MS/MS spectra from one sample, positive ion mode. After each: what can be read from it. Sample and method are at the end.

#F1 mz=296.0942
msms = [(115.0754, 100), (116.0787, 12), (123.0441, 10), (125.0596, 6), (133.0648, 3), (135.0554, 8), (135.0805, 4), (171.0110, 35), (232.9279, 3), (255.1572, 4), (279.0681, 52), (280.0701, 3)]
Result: Tentative composition C14H18NO4S+. This ion alone may not settle the call. RT 213 s.
Peak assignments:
- 279.0681 C14H15O4S+ (loss of NH3)
- 171.0110 C7H7O3S+ (loss of C7H11NO)
- 135.0805 C9H11O+ (loss of C5H7NO3S)
- 125.0596 C7H9O2+ (loss of C7H9NO2S)
- 123.0441 C7H7O2+ (loss of C7H11NO2S)
- 115.0754 C6H11O2+ (loss of C8H7NO2S)

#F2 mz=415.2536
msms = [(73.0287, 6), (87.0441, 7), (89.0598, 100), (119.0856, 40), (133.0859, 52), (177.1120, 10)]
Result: [M+H]+ of C18H38O10, probably Nonaethylene glycol, OCCOCCOCCOCCOCCOCCOCCOCCOCCO. Likely class: Organooxygen compounds. RT 223 s.
Candidates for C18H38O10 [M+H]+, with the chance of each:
- Nonaethylene glycol, OCCOCCOCCOCCOCCOCCOCCOCCOCCO (0.89)
- something else (0.11)
Peak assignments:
- 177.1120 C8H17O4+ from *CCOCCOCCOCCO
- 119.0856 C9H11+
- 89.0598 C4H9O2+ from *CCOCCO
- 87.0441 C4H7O2+
- 73.0287 C3H5O2+

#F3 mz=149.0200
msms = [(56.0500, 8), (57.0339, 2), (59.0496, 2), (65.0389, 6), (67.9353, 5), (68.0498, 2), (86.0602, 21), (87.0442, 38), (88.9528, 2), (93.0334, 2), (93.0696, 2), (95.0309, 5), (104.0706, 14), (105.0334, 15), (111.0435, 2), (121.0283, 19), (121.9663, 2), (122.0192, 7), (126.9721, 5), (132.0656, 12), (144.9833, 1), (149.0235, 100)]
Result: Low-mass fragments fit 93.0334 C6H5O+, 65.0389 C5H5+, 57.0339 C3H5O+. RT 213 s.

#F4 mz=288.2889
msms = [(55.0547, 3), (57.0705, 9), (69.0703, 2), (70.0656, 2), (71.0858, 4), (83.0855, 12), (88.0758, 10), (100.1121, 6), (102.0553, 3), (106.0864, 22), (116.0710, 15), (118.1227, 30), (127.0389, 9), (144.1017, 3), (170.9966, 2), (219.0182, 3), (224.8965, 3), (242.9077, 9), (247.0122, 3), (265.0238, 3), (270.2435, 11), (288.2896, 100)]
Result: Tentative composition C17H38NO2+. RT 213 s.
Candidates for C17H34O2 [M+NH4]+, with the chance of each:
- Methyl hexadecanoate, CCCCCCCCCCCCCCCC(=O)OC (0.25)
- FA 17:0, CCCCCCCCCCCCCCCCC(=O)O (0.19)
- methyl 9,13-dimethyltetradecanoate, COC(=O)CCCCCCCC(C)CCCC(C)C (0.05)
- something else (0.51)
Peak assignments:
- 288.2896 C17H38NO2+ (precursor)
- 118.1227 C6H16NO+ (loss of C11H22O)
- 106.0864 C4H12NO2+ (loss of C13H26)
- 100.1121 C6H14N+ (loss of C11H24O2)
- 88.0758 C4H10NO+
- 83.0855 C6H11+
- 71.0858 C5H11+
- 70.0656 C4H8N+
- 69.0703 C5H9+
- 57.0705 C4H9+
- 55.0547 C4H7+

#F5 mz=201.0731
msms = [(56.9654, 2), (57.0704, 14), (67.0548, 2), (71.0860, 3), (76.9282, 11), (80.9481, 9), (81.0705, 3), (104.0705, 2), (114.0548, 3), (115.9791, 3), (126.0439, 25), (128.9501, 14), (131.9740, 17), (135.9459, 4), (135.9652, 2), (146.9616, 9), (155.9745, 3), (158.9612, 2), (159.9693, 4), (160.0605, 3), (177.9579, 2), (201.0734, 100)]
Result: Likely inorganic or metal-containing ion. A better scan would help confirm this. RT 215 s.

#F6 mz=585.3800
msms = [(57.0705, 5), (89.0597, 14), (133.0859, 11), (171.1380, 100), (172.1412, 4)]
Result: Low-mass fragments fit 171.1380 C10H19O2+, 89.0597 C4H9O2+. Candidate ion formulas, none certain: C35H53O7+ (score 0.20, explains 83%). RT 222 s.

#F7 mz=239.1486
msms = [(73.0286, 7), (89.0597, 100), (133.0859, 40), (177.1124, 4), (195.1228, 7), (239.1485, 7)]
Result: [M+H]+ of C10H22O6, probably pentaethylene glycol, OCCOCCOCCOCCOCCO. RT 203 s.
Candidates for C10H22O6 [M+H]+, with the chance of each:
- pentaethylene glycol, OCCOCCOCCOCCOCCO (0.87)
- something else (0.13)
Peak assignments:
- 239.1485 C10H23O6+ (precursor)
- 195.1228 C8H19O5+ (loss of C2H4O)
- 89.0597 C4H9O2+ from *CCOCCO
- 73.0286 C3H5O2+ (loss of C7H18O4)

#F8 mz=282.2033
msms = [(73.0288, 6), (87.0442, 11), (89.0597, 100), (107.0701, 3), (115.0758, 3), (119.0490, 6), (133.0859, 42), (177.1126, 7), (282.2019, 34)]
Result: Tentatively N,N-bis(2-hydroxyethyl)decanamide, CCCCCCCCCC(=O)N(CCO)CCO (C14H29NO3, [M+Na]+). Likely class: Fatty Acyls. This ion alone may not settle the call. RT 207 s.
Peak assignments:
- 282.2019 C14H29NNaO3+ (precursor)
- 87.0442 C4H7O2+ (loss of C10H22NNaO)
- 73.0288 C3H5O2+

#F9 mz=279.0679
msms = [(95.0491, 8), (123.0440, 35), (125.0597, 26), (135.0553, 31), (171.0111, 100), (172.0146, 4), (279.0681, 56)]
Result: [M+H]+ of C14H14O4S, probably 1-methoxy-4-(4-methoxyphenyl)sulfonylbenzene, COc1ccc(S(=O)(=O)c2ccc(OC)cc2)cc1. Likely class: Benzene and substituted derivatives. RT 212 s.
Candidates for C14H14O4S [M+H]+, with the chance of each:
- 1-methoxy-4-(4-methoxyphenyl)sulfonylbenzene, COc1ccc(S(=O)(=O)c2ccc(OC)cc2)cc1 (0.78)
- something else (0.22)
Peak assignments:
- 279.0681 C14H15O4S+ (precursor)
- 171.0111 C7H7O3S+ from *S(=O)(=O)c1ccc(OC)cc1
- 125.0597 C7H9O2+ (loss of C7H6O2S)
- 123.0440 C7H7O2+ (loss of C7H8O2S)
- 95.0491 C6H7O+ (loss of C8H8O3S)

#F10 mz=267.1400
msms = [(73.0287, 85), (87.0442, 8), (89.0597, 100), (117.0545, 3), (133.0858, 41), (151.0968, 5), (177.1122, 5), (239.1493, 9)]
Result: Low-mass fragments fit 89.0597 C4H9O2+, 87.0442 C4H7O2+, 73.0287 C3H5O2+. Possible markers: 89.0597 (polyethylene glycol unit). RT 211 s.

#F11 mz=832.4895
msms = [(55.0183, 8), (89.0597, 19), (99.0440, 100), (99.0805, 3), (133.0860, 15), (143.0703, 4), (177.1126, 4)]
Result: C38H74NO18+; most likely C38H70O18 as [M+NH4]+. No structure assigned. RT 208 s.
Peak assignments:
- 99.0440 C5H7O2+
- 89.0597 C4H9O2+
- 55.0183 C3H3O+

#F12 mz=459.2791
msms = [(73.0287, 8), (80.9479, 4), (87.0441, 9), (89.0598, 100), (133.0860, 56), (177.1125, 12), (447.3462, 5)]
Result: Tentatively decaethylene glycol, OCCOCCOCCOCCOCCOCCOCCOCCOCCOCCO (C20H42O11, [M+H]+). Likely class: Organooxygen compounds. RT 213 s.
Candidates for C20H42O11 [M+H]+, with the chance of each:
- decaethylene glycol, OCCOCCOCCOCCOCCOCCOCCOCCOCCOCCO (0.67)
- something else (0.33)
Peak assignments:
- 177.1125 C8H17O4+
- 89.0598 C4H9O2+
- 87.0441 C4H7O2+
- 73.0287 C3H5O2+

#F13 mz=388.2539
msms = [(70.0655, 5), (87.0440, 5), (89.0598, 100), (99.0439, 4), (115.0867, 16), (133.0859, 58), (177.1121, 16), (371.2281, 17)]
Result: [M+NH4]+ of C16H34O9, probably Octaethylene glycol, OCCOCCOCCOCCOCCOCCOCCOCCO. RT 223 s.
Candidates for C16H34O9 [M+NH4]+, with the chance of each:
- Octaethylene glycol, OCCOCCOCCOCCOCCOCCOCCOCCO (0.78)
- something else (0.22)
Peak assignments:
- 371.2281 C16H35O9+ (loss of NH3)
- 177.1121 C8H17O4+ from *CCOCCOCCOCCO
- 89.0598 C4H9O2+ from *CCOCCO
- 87.0440 C4H7O2+

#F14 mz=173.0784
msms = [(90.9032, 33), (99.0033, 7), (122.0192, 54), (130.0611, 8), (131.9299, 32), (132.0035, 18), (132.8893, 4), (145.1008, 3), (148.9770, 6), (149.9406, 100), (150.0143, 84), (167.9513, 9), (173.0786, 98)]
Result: Tentative composition C6H14NaO4+. A better scan would help confirm this. Much of the strong signal is not assigned to this ion. RT 209 s.

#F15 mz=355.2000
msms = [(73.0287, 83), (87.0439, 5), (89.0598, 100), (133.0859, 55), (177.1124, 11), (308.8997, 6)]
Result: Low-mass fragments fit 89.0598 C4H9O2+, 87.0439 C4H7O2+, 73.0287 C3H5O2+. Possible markers: 89.0598 (polyethylene glycol unit). Candidate ion formulas, none certain: C17H33NaO4P+ (score 0.12, explains 77%). RT 211 s.

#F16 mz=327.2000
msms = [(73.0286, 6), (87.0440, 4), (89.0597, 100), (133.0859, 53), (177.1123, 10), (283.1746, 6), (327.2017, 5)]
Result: [M+H]+ of C14H30O8, probably heptaethylene glycol, OCCOCCOCCOCCOCCOCCOCCO. RT 219 s.
Candidates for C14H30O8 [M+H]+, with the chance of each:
- heptaethylene glycol, OCCOCCOCCOCCOCCOCCOCCO (0.74)
- something else (0.26)
Peak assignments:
- 327.2017 C14H31O8+ (precursor)
- 283.1746 C12H27O7+ (loss of C2H4O)
- 177.1123 C8H17O4+ from *CCOCCOCCOCCO
- 89.0597 C4H9O2+ from *CCOCCO
- 87.0440 C4H7O2+
- 73.0286 C3H5O2+

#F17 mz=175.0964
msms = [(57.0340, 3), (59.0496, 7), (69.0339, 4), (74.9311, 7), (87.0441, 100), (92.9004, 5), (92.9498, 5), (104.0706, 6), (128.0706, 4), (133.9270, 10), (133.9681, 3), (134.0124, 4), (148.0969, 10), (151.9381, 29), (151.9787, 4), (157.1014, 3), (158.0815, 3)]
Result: C8H15O4+; most likely C8H14O4 as [M+H]+. No structure assigned. RT 220 s.
Candidates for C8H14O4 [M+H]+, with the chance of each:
- Fructone, CCOC(=O)CC1(C)OCCO1 (0.35)
- propyl 1,4-dioxane-2-carboxylate, CCCOC(=O)C1COCCO1 (0.13)
- propan-2-yl 1,4-dioxane-2-carboxylate, CC(C)OC(=O)C1COCCO1 (0.04)
- something else (0.48)
Peak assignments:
- 87.0441 C4H7O2+ (loss of C4H8O2)
- 59.0496 C3H7O+ (loss of C5H8O3)

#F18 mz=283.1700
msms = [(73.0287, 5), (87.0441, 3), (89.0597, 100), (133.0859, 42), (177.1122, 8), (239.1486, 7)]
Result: Low-mass fragments fit 89.0597 C4H9O2+, 73.0287 C3H5O2+. Possible markers: 89.0597 (polyethylene glycol unit). RT 204 s.

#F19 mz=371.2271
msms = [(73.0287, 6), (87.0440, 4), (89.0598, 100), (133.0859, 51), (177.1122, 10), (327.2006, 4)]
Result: [M+H]+ of C16H34O9, probably Octaethylene glycol, OCCOCCOCCOCCOCCOCCOCCOCCO. Likely class: Organooxygen compounds. RT 207 s.
Candidates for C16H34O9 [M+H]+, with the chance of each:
- Octaethylene glycol, OCCOCCOCCOCCOCCOCCOCCOCCO (0.73)
- something else (0.27)
Peak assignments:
- 327.2006 C14H31O8+ (loss of C2H4O)
- 177.1122 C8H17O4+ from *CCOCCOCCOCCO
- 89.0598 C4H9O2+ from *CCOCCO
- 87.0440 C4H7O2+
- 73.0287 C3H5O2+

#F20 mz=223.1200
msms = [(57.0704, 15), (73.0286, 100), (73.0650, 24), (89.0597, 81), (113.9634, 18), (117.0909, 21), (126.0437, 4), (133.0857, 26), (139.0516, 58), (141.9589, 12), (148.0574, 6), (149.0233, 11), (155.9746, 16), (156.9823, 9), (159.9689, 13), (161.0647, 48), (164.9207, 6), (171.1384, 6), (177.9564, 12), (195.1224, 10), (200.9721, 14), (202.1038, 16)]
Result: Low-mass fragments fit 117.0909 C6H13O2+, 89.0597 C4H9O2+, 73.0650 C4H9O+, 73.0286 C3H5O2+, 57.0704 C4H9+. Possible markers: 89.0597 (polyethylene glycol unit). RT 218 s.

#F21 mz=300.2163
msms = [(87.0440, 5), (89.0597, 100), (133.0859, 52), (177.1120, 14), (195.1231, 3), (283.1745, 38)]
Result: C16H30NO4+; most likely C16H26O4 as [M+NH4]+. No structure assigned. A better scan would help confirm this. RT 204 s.
Peak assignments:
- 87.0440 C4H7O2+

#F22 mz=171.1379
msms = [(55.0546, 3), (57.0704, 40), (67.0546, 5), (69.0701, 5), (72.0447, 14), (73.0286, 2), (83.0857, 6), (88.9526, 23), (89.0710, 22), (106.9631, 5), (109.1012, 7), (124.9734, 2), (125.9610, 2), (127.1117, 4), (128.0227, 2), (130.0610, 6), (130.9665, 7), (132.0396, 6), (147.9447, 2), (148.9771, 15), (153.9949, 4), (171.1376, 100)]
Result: The ion is C10H19O2+. A better scan would help confirm this. RT 213 s.

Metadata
Source given for the study: environmental samples
Acquired on: Q Exactive
Preparation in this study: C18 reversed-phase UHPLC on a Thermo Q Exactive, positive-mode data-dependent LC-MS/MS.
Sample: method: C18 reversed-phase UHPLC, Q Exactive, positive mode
Dataset: EMP 500 Metabolomics
Tags: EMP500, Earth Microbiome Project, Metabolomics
